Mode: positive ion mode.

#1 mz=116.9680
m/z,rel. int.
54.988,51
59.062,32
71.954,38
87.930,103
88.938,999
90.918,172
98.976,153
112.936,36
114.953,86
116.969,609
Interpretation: Likely inorganic or metal-containing ion. Confidence 0.80. tR 4.5 min.

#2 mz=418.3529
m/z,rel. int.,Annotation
57.036,32,
57.074,24,
59.068,68,
71.092,27,
95.086,31,
123.116,24,
137.133,25,
249.256,47,
267.267,184,C18H35O+
336.698,39,
341.304,999,C21H41O3+ (loss of C2H7NO2)
383.317,395,C23H43O4+ (loss of H2O + NH3)
401.325,715,C23H45O5+ (loss of NH3)
401.357,32,
418.352,140,C23H48NO5+ precursor
Interpretation: Likely formula C23H44O5 ([M+NH4]+, ion C23H48NO5+). Confidence 0.95. tR 4.1 min.

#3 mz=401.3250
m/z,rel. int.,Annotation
59.061,89,
81.074,34,
85.102,28,
95.086,58,C7H11+
97.099,22,
117.054,57,C5H9O3+
207.101,22,
260.950,36,
267.274,49,
289.059,25,
289.072,85,
289.083,38,
296.965,64,
301.168,52,
341.081,28,
341.287,55,
341.309,359,
360.313,99,
382.091,59,
383.315,999,C23H43O4+ (loss of H2O)
384.354,29,
Interpretation: Best ion formula, uncertain: C23H45O5+. tR 4.2 min.

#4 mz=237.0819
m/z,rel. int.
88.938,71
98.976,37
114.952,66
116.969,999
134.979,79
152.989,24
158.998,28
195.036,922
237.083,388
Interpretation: Likely calcium adduct ion: CaC8H21O3S+. Confidence 0.93. tR 4.1 min.

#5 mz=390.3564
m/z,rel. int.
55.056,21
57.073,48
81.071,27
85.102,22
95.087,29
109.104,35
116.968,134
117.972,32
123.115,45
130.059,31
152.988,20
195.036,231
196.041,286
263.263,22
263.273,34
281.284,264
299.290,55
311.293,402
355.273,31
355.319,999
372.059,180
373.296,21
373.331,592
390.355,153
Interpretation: Best ion formula, uncertain: C22H48NO4+. Another ion of the same compound would help confirm this. tR 4.3 min.

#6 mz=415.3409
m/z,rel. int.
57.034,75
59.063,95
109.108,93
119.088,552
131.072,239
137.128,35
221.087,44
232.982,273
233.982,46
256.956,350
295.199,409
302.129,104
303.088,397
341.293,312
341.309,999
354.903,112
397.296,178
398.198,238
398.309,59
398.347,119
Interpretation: Best ion formula, uncertain: C24H47O5+. Another ion of the same compound would help confirm this. tR 4.2 min.

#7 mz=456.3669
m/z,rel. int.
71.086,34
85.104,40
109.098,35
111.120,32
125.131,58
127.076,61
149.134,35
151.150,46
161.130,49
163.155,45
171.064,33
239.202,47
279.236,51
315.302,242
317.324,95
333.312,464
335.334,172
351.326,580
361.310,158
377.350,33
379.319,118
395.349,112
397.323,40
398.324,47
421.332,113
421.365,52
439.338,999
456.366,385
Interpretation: The ion is C26H50NO5+. A better scan would help confirm this. tR 4.1 min.

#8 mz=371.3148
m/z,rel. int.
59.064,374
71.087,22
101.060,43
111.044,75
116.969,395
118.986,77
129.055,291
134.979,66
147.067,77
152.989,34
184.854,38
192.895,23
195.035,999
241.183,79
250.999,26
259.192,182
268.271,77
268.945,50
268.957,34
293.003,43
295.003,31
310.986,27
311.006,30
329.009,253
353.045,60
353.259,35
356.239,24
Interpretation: The ion is C22H43O4+. A better scan would help confirm this. Some main peaks are unassigned, so the spectrum may be mixed. tR 4.3 min.

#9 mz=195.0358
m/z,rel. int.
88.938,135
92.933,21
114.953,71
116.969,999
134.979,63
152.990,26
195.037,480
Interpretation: Likely inorganic or metal-containing ion. Confidence 0.80. tR 4.4 min.

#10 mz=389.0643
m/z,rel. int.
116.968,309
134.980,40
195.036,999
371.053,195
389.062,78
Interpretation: The ion at 195.036 would be the monomer if this is a proton-bound dimer. tR 4.0 min.

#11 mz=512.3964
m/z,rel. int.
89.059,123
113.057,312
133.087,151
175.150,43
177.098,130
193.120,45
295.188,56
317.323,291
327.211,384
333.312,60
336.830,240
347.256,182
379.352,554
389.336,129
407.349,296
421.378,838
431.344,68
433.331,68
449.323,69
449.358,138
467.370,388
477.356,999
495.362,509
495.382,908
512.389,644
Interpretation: Best ion formula, uncertain: C29H54NO6+. A better scan would help confirm this. tR 4.0 min.

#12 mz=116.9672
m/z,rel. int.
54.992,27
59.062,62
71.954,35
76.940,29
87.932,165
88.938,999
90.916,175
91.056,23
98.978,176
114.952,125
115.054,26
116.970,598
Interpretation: Likely inorganic or metal-containing ion. Confidence 0.80. tR 4.1 min.

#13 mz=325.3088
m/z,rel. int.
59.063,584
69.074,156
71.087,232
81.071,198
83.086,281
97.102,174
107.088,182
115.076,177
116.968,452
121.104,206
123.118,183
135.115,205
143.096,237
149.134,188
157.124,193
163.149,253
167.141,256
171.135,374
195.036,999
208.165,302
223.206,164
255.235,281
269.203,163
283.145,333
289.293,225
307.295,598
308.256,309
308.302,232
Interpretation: Best ion formula, uncertain: C21H41O2+. tR 4.2 min.

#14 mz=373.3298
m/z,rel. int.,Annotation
55.055,24,
57.074,46,
59.063,32,
69.071,23,
71.089,109,
81.070,47,C6H9+
85.103,78,
95.088,65,
97.101,53,C7H13+
113.130,21,
135.118,33,
139.113,23,
245.227,20,
255.005,21,
263.278,32,
271.935,68,
281.288,239,
284.265,44,
299.296,86,C19H39O2+ (loss of C3H6O2)
311.296,697,C20H39O2+ (loss of C2H6O2)
315.050,57,
355.322,999,C22H43O3+ (loss of H2O)
356.108,49,
356.128,37,
373.330,411,C22H45O4+ precursor
Interpretation: Likely formula C22H44O4 ([M+H]+, ion C22H45O4+). Class: Glycerolipids. Confidence 0.96. tR 4.2 min.

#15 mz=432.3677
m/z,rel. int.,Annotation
57.037,55,
59.065,28,
71.087,24,
75.046,78,
119.086,35,
131.071,260,C6H11O3+
195.034,27,
196.040,41,
237.081,57,
238.085,78,
267.265,26,
341.304,999,C21H41O3+ (loss of C3H9NO2)
397.323,39,
415.210,37,
415.252,60,
415.340,542,
432.369,213,C24H50NO5+ precursor
Interpretation: Best ion formula, uncertain: C24H50NO5+. tR 4.2 min.

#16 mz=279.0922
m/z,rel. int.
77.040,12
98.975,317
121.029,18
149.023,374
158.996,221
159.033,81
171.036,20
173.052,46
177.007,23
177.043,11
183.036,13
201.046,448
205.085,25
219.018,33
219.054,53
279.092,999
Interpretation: [M+H]+ of C18H15OP: Triphenylphosphine oxide, O=P(c1ccccc1)(c1ccccc1)c1ccccc1, or an isomer much like it. tR 4.5 min.

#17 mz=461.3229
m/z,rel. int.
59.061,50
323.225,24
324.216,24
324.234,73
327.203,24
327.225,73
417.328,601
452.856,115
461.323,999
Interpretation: Best ion formula, uncertain: C26H46NaO5+. Another ion of the same compound would help confirm this. tR 4.1 min.

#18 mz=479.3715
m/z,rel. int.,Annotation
57.072,23,
71.088,22,
85.102,21,C6H13+
89.062,22,
125.059,30,C7H9O2+
151.076,60,C9H11O2+
153.054,170,C8H9O3+
163.077,24,C10H11O2+
165.089,56,
177.087,24,
179.107,50,C11H15O2+
191.105,49,
237.145,25,
247.169,27,C16H23O2+
251.164,44,C15H23O3+
265.180,31,C16H25O3+
279.194,48,C17H27O3+
289.216,22,C19H29O2+
293.209,73,
307.230,48,C19H31O3+
321.242,61,C20H33O3+
335.256,55,
349.271,26,
391.321,91,C25H43O3+ (loss of C4H8O2)
405.295,33,
419.350,427,C27H47O3+ (loss of C2H4O2)
461.361,199,C29H49O4+ (loss of H2O)
479.372,999,C29H51O5+ precursor
Interpretation: Likely formula C29H50O5 ([M+H]+, ion C29H51O5+). Confidence 0.83. tR 4.2 min.

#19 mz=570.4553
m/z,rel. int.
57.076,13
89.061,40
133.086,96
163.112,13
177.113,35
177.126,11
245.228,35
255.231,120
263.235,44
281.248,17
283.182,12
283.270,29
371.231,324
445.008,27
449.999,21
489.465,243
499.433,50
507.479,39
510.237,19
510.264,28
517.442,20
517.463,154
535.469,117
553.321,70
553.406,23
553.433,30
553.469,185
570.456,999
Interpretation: Best ion formula, uncertain: C29H64NO9+. tR 4.3 min.

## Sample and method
Source: Homo sapiens
Clinical group: bipolar disorder (type I)
Method: positive mode QTOF
Material: fasted plasma
Dataset: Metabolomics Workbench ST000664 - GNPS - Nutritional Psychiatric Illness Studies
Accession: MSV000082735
